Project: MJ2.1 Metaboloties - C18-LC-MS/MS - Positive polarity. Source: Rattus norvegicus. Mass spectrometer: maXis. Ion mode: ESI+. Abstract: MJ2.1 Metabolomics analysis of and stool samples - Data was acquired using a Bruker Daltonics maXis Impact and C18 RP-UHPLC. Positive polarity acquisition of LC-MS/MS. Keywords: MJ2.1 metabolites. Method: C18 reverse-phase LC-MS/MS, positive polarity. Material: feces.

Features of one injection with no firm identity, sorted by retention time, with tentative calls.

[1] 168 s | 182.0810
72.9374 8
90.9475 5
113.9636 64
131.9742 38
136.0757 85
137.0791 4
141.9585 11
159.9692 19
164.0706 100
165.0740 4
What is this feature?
Ion formula probably C9H12NO3+.
Peaks: m/z 164.0706 C9H10NO2+ (loss of H2O) | m/z 136.0757 C8H10NO+ (loss of CH2O2)
Chance of each structure for C9H11NO3 [M+H]+: Tyrosine, NC(Cc1ccc(O)cc1)C(=O)O: 12% | none of these: 88%

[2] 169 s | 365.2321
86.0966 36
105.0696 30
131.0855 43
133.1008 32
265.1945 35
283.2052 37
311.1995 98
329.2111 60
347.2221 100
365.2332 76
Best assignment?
Losses from the precursor: H2O to 347.2221, 2 H2O to 329.2111. By mass alone: 133.1008 C10H13+, 131.0855 C10H11+, 105.0696 C8H9+, 86.0966 C5H12N+.

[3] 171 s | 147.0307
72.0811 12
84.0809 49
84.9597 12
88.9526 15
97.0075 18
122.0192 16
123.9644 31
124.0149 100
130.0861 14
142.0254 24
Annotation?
Unassigned.

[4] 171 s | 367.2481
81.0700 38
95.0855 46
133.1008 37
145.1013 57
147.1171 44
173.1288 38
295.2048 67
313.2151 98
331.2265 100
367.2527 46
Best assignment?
Losses from the precursor: 2 H2O to 331.2265. By mass alone: 173.1288 C8H17N2O2+, 147.1171 C11H15+, 145.1013 C11H13+, 133.1008 C10H13+, 95.0855 C7H11+, 81.0700 C6H9+.

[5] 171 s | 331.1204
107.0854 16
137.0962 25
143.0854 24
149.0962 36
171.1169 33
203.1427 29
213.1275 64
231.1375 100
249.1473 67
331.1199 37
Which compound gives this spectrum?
By mass alone: 171.1169 C13H15+, 149.0962 C10H13O+, 143.0854 C11H11+, 137.0962 C9H13O+, 107.0854 C8H11+.

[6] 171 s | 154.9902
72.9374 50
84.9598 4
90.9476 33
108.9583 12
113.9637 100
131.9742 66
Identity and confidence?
Reads as inorganic or metal-containing ion.

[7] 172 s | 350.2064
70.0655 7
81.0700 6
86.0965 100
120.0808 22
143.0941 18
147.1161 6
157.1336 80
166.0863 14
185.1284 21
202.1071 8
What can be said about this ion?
Tentatively Ile-Ala-Phe, CCC(C)C(N)C(=O)NC(C)C(=O)NC(Cc1ccccc1)C(=O)O or a related isomer (C18H27N3O4, [M+H]+). Class: Polypeptides.
Peaks: m/z 202.1071 C9H16NO4+ | m/z 185.1284 C9H17N2O2+ | m/z 166.0863 C9H12NO2+ | m/z 157.1336 C8H17N2O+ | m/z 147.1161 C11H15+ | m/z 120.0808 C8H10N+ | m/z 86.0965 C5H12N+ | m/z 81.0700 C6H9+ | m/z 70.0655 C4H8N+
Chance of each structure for C18H27N3O4 [M+H]+: Ile-Ala-Phe, CCC(C)C(N)C(=O)NC(C)C(=O)NC(Cc1ccccc1)C(=O)O: 70% | Leu-Ala-Phe, CC(C)CC(N)C(=O)NC(C)C(=O)NC(Cc1ccccc1)C(=O)O: 6% | none of these: 24%

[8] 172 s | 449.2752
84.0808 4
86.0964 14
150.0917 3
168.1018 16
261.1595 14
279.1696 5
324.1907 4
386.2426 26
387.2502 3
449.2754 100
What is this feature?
Ion formula probably C23H37N4O5+. This scan alone may not settle the call.
Peaks: m/z 449.2754 C23H37N4O5+ (precursor) | m/z 387.2502 C22H33N3O3+• | m/z 386.2426 C22H32N3O3+ (loss of CH5NO2) | m/z 324.1907 C16H26N3O4+ | m/z 279.1696 C15H23N2O3+ | m/z 261.1595 C15H21N2O2+ | m/z 168.1018 C9H14NO2+ | m/z 150.0917 C9H12NO+ | m/z 86.0964 C5H12N+ | m/z 84.0808 C5H10N+

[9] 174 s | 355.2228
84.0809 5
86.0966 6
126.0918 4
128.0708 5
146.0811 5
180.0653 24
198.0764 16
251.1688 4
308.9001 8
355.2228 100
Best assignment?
By mass alone: 146.0811 C6H12NO3+, 128.0708 C6H10NO2+, 126.0918 C7H12NO+, 86.0966 C5H12N+, 84.0809 C5H10N+.

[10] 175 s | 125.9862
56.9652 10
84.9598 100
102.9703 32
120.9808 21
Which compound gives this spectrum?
Likely calcium adduct ion: CaC3H4NO2+.

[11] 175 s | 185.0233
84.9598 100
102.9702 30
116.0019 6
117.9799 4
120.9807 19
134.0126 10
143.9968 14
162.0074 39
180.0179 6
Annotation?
Likely calcium adduct ion: CaC5H9N2O3+.

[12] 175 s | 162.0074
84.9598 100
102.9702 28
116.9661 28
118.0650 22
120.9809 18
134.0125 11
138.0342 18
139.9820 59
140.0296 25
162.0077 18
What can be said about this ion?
Reads as inorganic or metal-containing ion.

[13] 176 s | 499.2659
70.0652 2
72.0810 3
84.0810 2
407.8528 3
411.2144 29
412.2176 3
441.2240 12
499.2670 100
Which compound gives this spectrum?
By mass alone: 84.0810 C5H10N+, 72.0810 C4H10N+, 70.0652 C4H8N+.

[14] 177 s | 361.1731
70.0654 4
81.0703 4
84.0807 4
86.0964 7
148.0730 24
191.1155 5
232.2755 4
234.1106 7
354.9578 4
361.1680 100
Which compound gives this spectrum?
By mass alone: 86.0964 C5H12N+, 84.0807 C5H10N+, 81.0703 C6H9+, 70.0654 C4H8N+. Candidate ion formulas, none certain: C17H26N2NaO5+ (score 0.14, explains 82%).

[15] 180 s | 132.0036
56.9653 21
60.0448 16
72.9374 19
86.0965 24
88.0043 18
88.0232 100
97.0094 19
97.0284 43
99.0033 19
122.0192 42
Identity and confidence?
No annotation.

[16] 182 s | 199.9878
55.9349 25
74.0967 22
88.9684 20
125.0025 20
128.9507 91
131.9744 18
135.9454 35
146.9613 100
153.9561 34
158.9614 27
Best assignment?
Reads as inorganic or metal-containing ion.

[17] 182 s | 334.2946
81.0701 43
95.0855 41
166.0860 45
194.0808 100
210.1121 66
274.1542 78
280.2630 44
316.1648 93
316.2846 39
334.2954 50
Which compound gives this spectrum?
Ion formula probably C18H40NO4+. This scan alone may not settle the call.

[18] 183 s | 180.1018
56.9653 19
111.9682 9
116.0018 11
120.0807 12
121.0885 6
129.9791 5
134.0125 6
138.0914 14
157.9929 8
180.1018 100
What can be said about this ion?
The ion is C10H14NO2+. Possibly formed in the source.

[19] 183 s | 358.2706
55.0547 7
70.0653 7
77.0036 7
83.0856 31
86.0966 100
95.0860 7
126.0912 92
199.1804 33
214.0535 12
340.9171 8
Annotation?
Likely formula C18H35N3O4 ([M+H]+, ion C18H36N3O4+).
Peaks: m/z 199.1804 C11H23N2O+ | m/z 126.0912 C7H12NO+ | m/z 95.0860 C7H11+ | m/z 86.0966 C5H12N+ | m/z 83.0856 C6H11+ | m/z 70.0653 C4H8N+ | m/z 55.0547 C4H7+
Chance of each structure for C18H35N3O4 [M+H]+: Leu-leu-leu, CC(C)CC(N)C(=O)NC(CC(C)C)C(=O)NC(CC(C)C)C(=O)O: 17% | none of these: 83%

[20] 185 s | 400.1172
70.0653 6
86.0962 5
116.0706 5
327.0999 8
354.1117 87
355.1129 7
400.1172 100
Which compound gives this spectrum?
Losses from the precursor: CH2O2 to 354.1117. Candidate ion formulas, none certain: C16H22N3O7S+ (score 0.89, explains 87%). If right, neutral C16H21N3O7S, [M+H]+. If C16H22N3O7S+: peaks explained: 354.1117 C15H20N3O5S+, 327.0999 C14H19N2O5S+, 116.0706 C5H10NO2+, 86.0962 C5H12N+, 70.0653 C4H8N+.

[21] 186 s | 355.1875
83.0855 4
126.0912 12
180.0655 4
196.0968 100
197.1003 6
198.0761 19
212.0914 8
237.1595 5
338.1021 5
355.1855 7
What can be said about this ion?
Ion formula probably C20H28NaO4+. Another ion of the same compound would help confirm this. Much of the strong signal is not assigned to this ion.

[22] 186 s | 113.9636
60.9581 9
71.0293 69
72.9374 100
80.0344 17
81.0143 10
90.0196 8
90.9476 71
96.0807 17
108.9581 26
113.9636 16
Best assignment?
Likely iron adduct ion: FeC2H4NO+.

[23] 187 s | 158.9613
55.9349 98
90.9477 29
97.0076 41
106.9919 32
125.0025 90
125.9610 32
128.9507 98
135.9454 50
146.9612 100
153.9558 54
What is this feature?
Reads as inorganic or metal-containing ion.

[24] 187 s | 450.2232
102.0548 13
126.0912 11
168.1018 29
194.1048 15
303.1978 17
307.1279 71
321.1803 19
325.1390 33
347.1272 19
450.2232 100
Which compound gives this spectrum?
Losses from the precursor: C5H7NO3 to 321.1803. Candidate ion formulas, none certain: C22H32N3O7+ (score 0.60, explains 84%). If right, neutral C22H31N3O7, [M+H]+. If C22H32N3O7+: peaks explained: 325.1390 C15H21N2O6+, 321.1803 C17H25N2O4+, 307.1279 C15H19N2O5+, 168.1018 C9H14NO2+, 126.0912 C7H12NO+, 102.0548 C4H8NO2+.

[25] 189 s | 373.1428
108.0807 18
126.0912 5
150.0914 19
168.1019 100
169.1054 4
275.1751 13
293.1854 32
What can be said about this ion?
Losses from the precursor: SO3 to 293.1854. Candidate ion formulas, none certain: C16H25N2O6S+ (score 0.70, explains 88%). If right, neutral C16H24N2O6S, [M+H]+. If C16H25N2O6S+: assigned ions: 293.1854 C16H25N2O3+, 275.1751 C16H23N2O2+, 168.1019 C9H14NO2+, 150.0914 C9H12NO+, 126.0912 C7H12NO+, 108.0807 C7H10N+.

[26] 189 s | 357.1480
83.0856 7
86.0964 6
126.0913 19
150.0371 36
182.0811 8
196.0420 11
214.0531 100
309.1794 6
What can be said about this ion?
By mass alone: 126.0913 C7H12NO+, 86.0964 C5H12N+, 83.0856 C6H11+. Candidate ion formulas, none certain: C16H25N2O5S+ (score 0.36, explains 90%).

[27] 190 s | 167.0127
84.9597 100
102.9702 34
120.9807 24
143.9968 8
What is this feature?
Reads as inorganic or metal-containing ion.

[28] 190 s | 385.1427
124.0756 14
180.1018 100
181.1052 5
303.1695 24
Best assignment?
Candidate ion formulas, none certain: C17H25N2O6S+ (score 0.62, explains 93%). If right, neutral C17H24N2O6S, [M+H]+. If C17H25N2O6S+: main product ions: 303.1695 C17H23N2O3+, 180.1018 C10H14NO2+, 124.0756 C7H10NO+.

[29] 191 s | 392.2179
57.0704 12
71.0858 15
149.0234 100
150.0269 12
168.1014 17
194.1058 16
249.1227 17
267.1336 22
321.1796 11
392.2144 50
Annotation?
Ion formula probably C20H30N3O5+.
Peaks: m/z 392.2144 C20H30N3O5+ (precursor) | m/z 267.1336 C13H19N2O4+ | m/z 249.1227 C13H17N2O3+ | m/z 194.1058 C10H14N2O2+• | m/z 168.1014 C9H14NO2+ | m/z 149.0234 C8H5O3+ | m/z 71.0858 C5H11+ | m/z 57.0704 C4H9+

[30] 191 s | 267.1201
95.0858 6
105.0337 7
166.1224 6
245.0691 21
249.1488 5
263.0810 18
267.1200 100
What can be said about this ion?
The ion is C12H20NaO5+. Another ion of the same compound would help confirm this.

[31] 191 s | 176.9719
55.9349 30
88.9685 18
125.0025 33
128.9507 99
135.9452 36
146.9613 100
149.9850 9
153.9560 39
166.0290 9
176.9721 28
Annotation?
Reads as inorganic or metal-containing ion.

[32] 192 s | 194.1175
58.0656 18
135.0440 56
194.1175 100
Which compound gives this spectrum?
[M]+ of C11H16NO2; best candidate, uncertain: (4-carboxyphenyl)methyl-trimethylazanium, C[N+](C)(C)Cc1ccc(C(=O)O)cc1.
Peaks: m/z 194.1175 C11H16NO2+ (precursor) | m/z 135.0440 C8H7O2+ (loss of C3H9N) | m/z 58.0656 C3H8N+
Chance of each structure for C11H16NO2 [M]+: (4-carboxyphenyl)methyl-trimethylazanium, C[N+](C)(C)Cc1ccc(C(=O)O)cc1: 57% | (3-carboxyphenyl)methyl-trimethylazanium, C[N+](C)(C)Cc1cccc(C(=O)O)c1: 6% | none of these: 37%

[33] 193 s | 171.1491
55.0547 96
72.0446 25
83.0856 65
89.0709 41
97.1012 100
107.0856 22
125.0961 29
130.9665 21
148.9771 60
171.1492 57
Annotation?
Likely formula C9H18N2O ([M+H]+, ion C9H19N2O+).
Peaks: m/z 171.1492 C9H19N2O+ (precursor) | m/z 125.0961 C8H13O+ (loss of CH6N2) | m/z 107.0856 C8H11+ (loss of CH8N2O) | m/z 97.1012 C7H13+ (loss of C2H6N2O) | m/z 89.0709 C3H9N2O+ (loss of C6H10) | m/z 83.0856 C6H11+ (loss of C3H8N2O) | m/z 72.0446 C3H6NO+ (loss of C6H13N) | m/z 55.0547 C4H7+
Chance of each structure for C9H18N2O [M+H]+: 3-Cyclohexyl-1,1-dimethylurea, CN(C)C(=O)NC1CCCCC1: 21% | none of these: 79%

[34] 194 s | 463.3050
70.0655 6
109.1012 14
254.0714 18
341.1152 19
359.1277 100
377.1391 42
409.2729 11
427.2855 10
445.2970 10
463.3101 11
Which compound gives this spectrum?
Ion formula probably C27H43O6+. Another ion of the same compound would help confirm this. Much of the strong signal is not assigned to this ion.
